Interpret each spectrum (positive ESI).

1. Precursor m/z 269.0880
strong (>30%): 251.2000 228.2319 136.0619 135.1169 123.1169 121.1014 109.1017 [C8H13+ loss of C2N4O5] 107.0860 [C8H11+ loss of C2H2N4O5] 95.0861 [C7H11+ loss of C3H2N4O5] 93.0705 [C7H9+ loss of C3H4N4O5] 85.1018 83.0863 [C6H11+ loss of C4H2N4O5] 81.0706 [C6H9+ loss of C4H4N4O5] 79.0550 [C6H7+ loss of C4H6N4O5] 73.0292 [C3H5O2+ loss of C7H8N4O3] 71.0864 69.0708 [C5H9+] 67.0551 [C5H7+] 57.0708 [C4H9+]
medium (5-30%): 133.1010 114.0554 [C5H8NO2+ loss of C5H5N3O3] 89.0605 [C4H9O2+ loss of C6H4N4O3]
Call: Likely Inosine, O=c1nc[nH]c2c1ncn2C1OC(CO)C(O)C1O (C10H12N4O5, [M+H]+). A better scan would help confirm this. Energy setting: 35.
Chance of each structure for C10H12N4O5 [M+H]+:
  85% Inosine, O=c1nc[nH]c2c1ncn2C1OC(CO)C(O)C1O
  15% none of these

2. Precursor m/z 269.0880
strong (>30%): 251.2000 228.2320 136.0618 135.1167 121.1014 109.1016 [C8H13+ loss of C2N4O5] 107.0859 [C8H11+ loss of C2H2N4O5] 97.1016 [C7H13+ loss of C3N4O5] 95.0861 [C7H11+ loss of C3H2N4O5] 93.0705 [C7H9+ loss of C3H4N4O5] 85.1019 83.0861 [C6H11+ loss of C4H2N4O5] 81.0705 [C6H9+ loss of C4H4N4O5] 79.0549 [C6H7+ loss of C4H6N4O5] 73.0292 [C3H5O2+ loss of C7H8N4O3] 71.0863 69.0707 [C5H9+] 67.0551 [C5H7+] 57.0708 [C4H9+]
medium (5-30%): 123.1170 97.0653 [C6H9O+ loss of C4H4N4O4] 89.0603 [C4H9O2+ loss of C6H4N4O3]
Call: Likely Inosine, O=c1nc[nH]c2c1ncn2C1OC(CO)C(O)C1O (C10H12N4O5, [M+H]+). A better scan would help confirm this. Energy setting: 35.
Chance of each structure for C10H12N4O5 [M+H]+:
  85% Inosine, O=c1nc[nH]c2c1ncn2C1OC(CO)C(O)C1O
  15% none of these

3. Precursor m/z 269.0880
strong (>30%): 228.2325 136.0618 135.1169 133.1014 121.1013 109.1019 [C8H13+ loss of C2N4O5] 107.0859 [C8H11+ loss of C2H2N4O5] 97.0652 [C6H9O+ loss of C4H4N4O4] 95.0860 [C7H11+ loss of C3H2N4O5] 93.0703 [C7H9+ loss of C3H4N4O5] 85.1016 85.0652 [C5H9O+ loss of C5H4N4O4] 84.9601 83.0860 [C6H11+ loss of C4H2N4O5] 81.0706 [C6H9+ loss of C4H4N4O5] 73.0292 [C3H5O2+ loss of C7H8N4O3] 71.0863 69.0705 [C5H9+] 67.0548 [C5H7+] 57.0707 [C4H9+]
medium (5-30%): 119.0856 97.1016 [C7H13+ loss of C3N4O5]
Call: Likely Inosine, O=c1nc[nH]c2c1ncn2C1OC(CO)C(O)C1O (C10H12N4O5, [M+H]+). A better scan would help confirm this. Energy setting: 35.
Chance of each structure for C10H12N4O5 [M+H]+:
  82% Inosine, O=c1nc[nH]c2c1ncn2C1OC(CO)C(O)C1O
  18% none of these

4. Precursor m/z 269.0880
strong (>30%): 251.1996 228.2322 136.0619 135.1168 121.1014 119.0860 114.0553 [C5H8NO2+ loss of C5H5N3O3] 109.1016 [C8H13+ loss of C2N4O5] 107.0859 [C8H11+ loss of C2H2N4O5] 95.0861 [C7H11+ loss of C3H2N4O5] 93.0705 [C7H9+ loss of C3H4N4O5] 83.0862 [C6H11+ loss of C4H2N4O5] 81.0706 [C6H9+ loss of C4H4N4O5] 79.0550 [C6H7+ loss of C4H6N4O5] 73.0292 [C3H5O2+ loss of C7H8N4O3] 71.0863 69.0707 [C5H9+] 67.0551 [C5H7+] 57.0708 [C4H9+]
medium (5-30%): 123.1171 85.1020 85.0654 [C5H9O+ loss of C5H4N4O4]
Call: Likely Inosine, O=c1nc[nH]c2c1ncn2C1OC(CO)C(O)C1O (C10H12N4O5, [M+H]+). A better scan would help confirm this. Energy setting: 35.
Chance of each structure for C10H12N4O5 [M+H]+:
  85% Inosine, O=c1nc[nH]c2c1ncn2C1OC(CO)C(O)C1O
  15% none of these

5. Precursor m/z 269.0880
strong (>30%): 137.0459 [C5H5N4O+ (*n1cnc2c(=O)nc[nH]c21)]
Call: Likely Inosine, O=c1nc[nH]c2c1ncn2C1OC(CO)C(O)C1O (C10H12N4O5, [M+H]+). Energy setting: 35.
Chance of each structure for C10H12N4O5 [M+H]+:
  71% Inosine, O=c1nc[nH]c2c1ncn2C1OC(CO)C(O)C1O
  6% Allopurinol riboside, OCC1OC(n2ncc3c(O)ncnc32)C(O)C1O
  23% none of these

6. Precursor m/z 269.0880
strong (>30%): 137.0459 [C5H5N4O+ (*n1cnc2c(=O)nc[nH]c21)]
weak (<5%): 95.0861
Call: Likely Inosine, O=c1nc[nH]c2c1ncn2C1OC(CO)C(O)C1O (C10H12N4O5, [M+H]+). Energy setting: 35.
Chance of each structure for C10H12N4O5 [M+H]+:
  71% Inosine, O=c1nc[nH]c2c1ncn2C1OC(CO)C(O)C1O
  6% Allopurinol riboside, OCC1OC(n2ncc3c(O)ncnc32)C(O)C1O
  23% none of these

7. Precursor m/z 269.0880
strong (>30%): 137.0458 [C5H5N4O+ (*n1cnc2c(=O)nc[nH]c21)]
medium (5-30%): 95.0860 [C7H11+ loss of C3H2N4O5] 81.0706 [C6H9+ loss of C4H4N4O5]
weak (<5%): 180.1744 135.1169 109.1014 67.0552 57.0708 [C4H9+]
Call: Likely Inosine, O=c1nc[nH]c2c1ncn2C1OC(CO)C(O)C1O (C10H12N4O5, [M+H]+). Energy setting: 35.
Chance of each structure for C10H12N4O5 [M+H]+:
  71% Inosine, O=c1nc[nH]c2c1ncn2C1OC(CO)C(O)C1O
  6% Allopurinol riboside, OCC1OC(n2ncc3c(O)ncnc32)C(O)C1O
  23% none of these

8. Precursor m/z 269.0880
strong (>30%): 137.0458 [C5H5N4O+ loss of C5H8O4]
medium (5-30%): 180.1746 121.1014 109.1015 [C8H13+ loss of C2N4O5] 107.0859 [C8H11+ loss of C2H2N4O5] 95.0861 [C7H11+ loss of C3H2N4O5] 93.0704 [C7H9+ loss of C3H4N4O5] 81.0706 [C6H9+ loss of C4H4N4O5] 73.0292 [C3H5O2+ loss of C7H8N4O3] 71.0863 69.0707 [C5H9+] 67.0551 [C5H7+] 57.0708 [C4H9+]
weak (<5%): 251.2001 135.1169 133.1013 123.1170 119.0858 97.0653 85.1018 85.0655 83.0862 [C6H11+ loss of C4H2N4O5]
Call: [M+H]+ of C10H12N4O5; a weak lead is Inosine, O=c1nc[nH]c2c1ncn2C1OC(CO)C(O)C1O or something close to it. Energy setting: 35.
Chance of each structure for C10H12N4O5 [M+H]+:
  49% Inosine, O=c1nc[nH]c2c1ncn2C1OC(CO)C(O)C1O
  19% Allopurinol riboside, OCC1OC(n2ncc3c(O)ncnc32)C(O)C1O
  32% none of these

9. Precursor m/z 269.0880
strong (>30%): 137.0458 [C5H5N4O+ loss of C5H8O4]
medium (5-30%): 251.2002 228.2321 141.1272 135.1169 133.1011 123.1171 121.1014 109.1015 [C8H13+ loss of C2N4O5] 107.0860 [C8H11+ loss of C2H2N4O5] 97.1017 [C7H13+ loss of C3N4O5] 95.0861 [C7H11+ loss of C3H2N4O5] 93.0705 [C7H9+ loss of C3H4N4O5] 85.1018 83.0862 [C6H11+ loss of C4H2N4O5] 81.0706 [C6H9+ loss of C4H4N4O5] 79.0549 [C6H7+ loss of C4H6N4O5] 73.0292 [C3H5O2+ loss of C7H8N4O3] 71.0864 69.0707 [C5H9+] 67.0551 [C5H7+] 57.0708
Call: [M+H]+ of C10H12N4O5; best candidate, uncertain: Inosine, O=c1nc[nH]c2c1ncn2C1OC(CO)C(O)C1O. The spectrum may be mixed. Energy setting: 35.
Chance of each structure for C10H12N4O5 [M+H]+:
  69% Inosine, O=c1nc[nH]c2c1ncn2C1OC(CO)C(O)C1O
  6% Allopurinol riboside, OCC1OC(n2ncc3c(O)ncnc32)C(O)C1O
  25% none of these

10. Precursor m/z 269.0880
strong (>30%): 137.0458 [C5H5N4O+ loss of C5H8O4] 95.0861 [C7H11+ loss of C3H2N4O5] 81.0706 [C6H9+ loss of C4H4N4O5] 71.0864 57.0708 [C4H9+]
medium (5-30%): 149.1326 141.1272 136.0617 135.1169 133.1012 123.1170 121.1015 109.1015 [C8H13+ loss of C2N4O5] 107.0860 [C8H11+ loss of C2H2N4O5] 97.1017 [C7H13+ loss of C3N4O5] 93.0704 [C7H9+ loss of C3H4N4O5] 85.1018 83.0862 [C6H11+ loss of C4H2N4O5] 79.0549 [C6H7+ loss of C4H6N4O5] 73.0292 [C3H5O2+ loss of C7H8N4O3] 69.0707 [C5H9+] 67.0551 [C5H7+]
Call: [M+H]+ of C10H12N4O5; best candidate, uncertain: Inosine, O=c1nc[nH]c2c1ncn2C1OC(CO)C(O)C1O. The spectrum may be mixed. Energy setting: 35.
Chance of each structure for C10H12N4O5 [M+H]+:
  68% Inosine, O=c1nc[nH]c2c1ncn2C1OC(CO)C(O)C1O
  6% Allopurinol riboside, OCC1OC(n2ncc3c(O)ncnc32)C(O)C1O
  26% none of these

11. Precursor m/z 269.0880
strong (>30%): 137.0458 [C5H5N4O+ loss of C5H8O4] 121.1014 109.1015 [C8H13+ loss of C2N4O5] 95.0861 [C7H11+ loss of C3H2N4O5] 81.0706 [C6H9+ loss of C4H4N4O5] 71.0863 69.0707 [C5H9+] 57.0708 [C4H9+]
medium (5-30%): 251.2004 228.2682 149.1324 136.0617 135.1169 123.1170 107.0859 [C8H11+ loss of C2H2N4O5] 97.1017 [C7H13+ loss of C3N4O5] 93.0705 [C7H9+ loss of C3H4N4O5] 85.1019 83.0862 [C6H11+ loss of C4H2N4O5] 79.0549 [C6H7+ loss of C4H6N4O5] 73.0292 [C3H5O2+ loss of C7H8N4O3] 67.0551 [C5H7+]
Call: [M+H]+ of C10H12N4O5; best candidate, uncertain: Inosine, O=c1nc[nH]c2c1ncn2C1OC(CO)C(O)C1O. A better scan would help confirm this. The spectrum may be mixed. Energy setting: 35.
Chance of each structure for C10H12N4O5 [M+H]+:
  68% Inosine, O=c1nc[nH]c2c1ncn2C1OC(CO)C(O)C1O
  5% Allopurinol riboside, OCC1OC(n2ncc3c(O)ncnc32)C(O)C1O
  27% none of these

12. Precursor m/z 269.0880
strong (>30%): 137.0459 [C5H5N4O+ loss of C5H8O4] 123.1171 121.1013 109.1017 [C8H13+ loss of C2N4O5] 107.0859 [C8H11+ loss of C2H2N4O5] 95.0860 [C7H11+ loss of C3H2N4O5] 93.0706 [C7H9+ loss of C3H4N4O5] 83.0861 [C6H11+ loss of C4H2N4O5] 81.0705 [C6H9+ loss of C4H4N4O5] 73.0293 [C3H5O2+ loss of C7H8N4O3] 71.0864 69.0707 [C5H9+] 67.0549 [C5H7+] 57.0708 [C4H9+]
medium (5-30%): 228.2689 136.0616 133.1017 97.1017 [C7H13+ loss of C3N4O5] 97.0654 [C6H9O+ loss of C4H4N4O4] 84.9603 79.0549 [C6H7+ loss of C4H6N4O5] 55.0551 [C4H7+]
Call: [M+H]+ of C10H12N4O5; best candidate, uncertain: Inosine, O=c1nc[nH]c2c1ncn2C1OC(CO)C(O)C1O. A better scan would help confirm this. The spectrum may be mixed. Energy setting: 35.
Chance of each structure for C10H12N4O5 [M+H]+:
  68% Inosine, O=c1nc[nH]c2c1ncn2C1OC(CO)C(O)C1O
  5% Allopurinol riboside, OCC1OC(n2ncc3c(O)ncnc32)C(O)C1O
  27% none of these

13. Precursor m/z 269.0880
strong (>30%): 213.1274 137.0458 [C5H5N4O+ loss of C5H8O4] 121.1013 109.1016 [C8H13+ loss of C2N4O5] 107.0860 [C8H11+ loss of C2H2N4O5] 95.0861 [C7H11+ loss of C3H2N4O5] 93.0704 [C7H9+ loss of C3H4N4O5] 83.0862 [C6H11+ loss of C4H2N4O5] 81.0706 [C6H9+ loss of C4H4N4O5] 73.0292 [C3H5O2+ loss of C7H8N4O3] 71.0863 69.0707 [C5H9+] 67.0550 [C5H7+] 57.0708 [C4H9+]
medium (5-30%): 251.1994 228.2681 228.2323 136.0618 135.1169 123.1171 97.1017 [C7H13+ loss of C3N4O5] 85.1018
Call: [M+H]+ of C10H12N4O5; best candidate, uncertain: Inosine, O=c1nc[nH]c2c1ncn2C1OC(CO)C(O)C1O. A better scan would help confirm this. The spectrum may be mixed. Energy setting: 35.
Chance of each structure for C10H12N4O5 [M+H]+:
  68% Inosine, O=c1nc[nH]c2c1ncn2C1OC(CO)C(O)C1O
  5% Allopurinol riboside, OCC1OC(n2ncc3c(O)ncnc32)C(O)C1O
  27% none of these

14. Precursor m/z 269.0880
strong (>30%): 228.2325 213.1274 137.0459 [C5H5N4O+ loss of C5H8O4] 135.1168 121.1015 109.1016 [C8H13+ loss of C2N4O5] 107.0861 [C8H11+ loss of C2H2N4O5] 95.0861 [C7H11+ loss of C3H2N4O5] 93.0706 [C7H9+ loss of C3H4N4O5] 83.0863 [C6H11+ loss of C4H2N4O5] 81.0706 [C6H9+ loss of C4H4N4O5] 73.0292 [C3H5O2+ loss of C7H8N4O3] 71.0864 69.0708 [C5H9+] 67.0551 [C5H7+] 57.0708
medium (5-30%): 149.1323 136.0619 123.1171 97.1017 [C7H13+ loss of C3N4O5] 85.1019 79.0550 [C6H7+ loss of C4H6N4O5]
Call: The ion is C10H13N4O5+. A better scan would help confirm this. Energy setting: 35.

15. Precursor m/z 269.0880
strong (>30%): 228.2324 213.1275 137.0459 [C5H5N4O+ loss of C5H8O4] 135.1169 121.1014 109.1016 [C8H13+ loss of C2N4O5] 107.0860 [C8H11+ loss of C2H2N4O5] 95.0861 [C7H11+ loss of C3H2N4O5] 93.0705 [C7H9+ loss of C3H4N4O5] 83.0863 [C6H11+ loss of C4H2N4O5] 81.0707 [C6H9+ loss of C4H4N4O5] 73.0293 [C3H5O2+ loss of C7H8N4O3] 71.0864 69.0707 [C5H9+] 67.0552 [C5H7+] 57.0709
medium (5-30%): 136.0617 133.1012 123.1172 97.1018 [C7H13+ loss of C3N4O5] 97.0652 [C6H9O+ loss of C4H4N4O4] 79.0550 [C6H7+ loss of C4H6N4O5]
Call: The ion is C10H13N4O5+. A better scan would help confirm this. The spectrum may be mixed. Energy setting: 35.

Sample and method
Sample origin: Homo sapiens
Instrument: Thermo LTQ XL
Preparation in this study: Tissue homogenized in 80% methanol, then dichloromethane/methanol (3:1) for lipids; dried extract. UPLC on C18 (50 x 2.1 mm, 1.7 um) with HRMS on Thermo LTQ XL, positive and negative modes.
Material: lung tissue
Method: reversed phase C18 UPLC, LTQ XL
Run type: standard
Sample: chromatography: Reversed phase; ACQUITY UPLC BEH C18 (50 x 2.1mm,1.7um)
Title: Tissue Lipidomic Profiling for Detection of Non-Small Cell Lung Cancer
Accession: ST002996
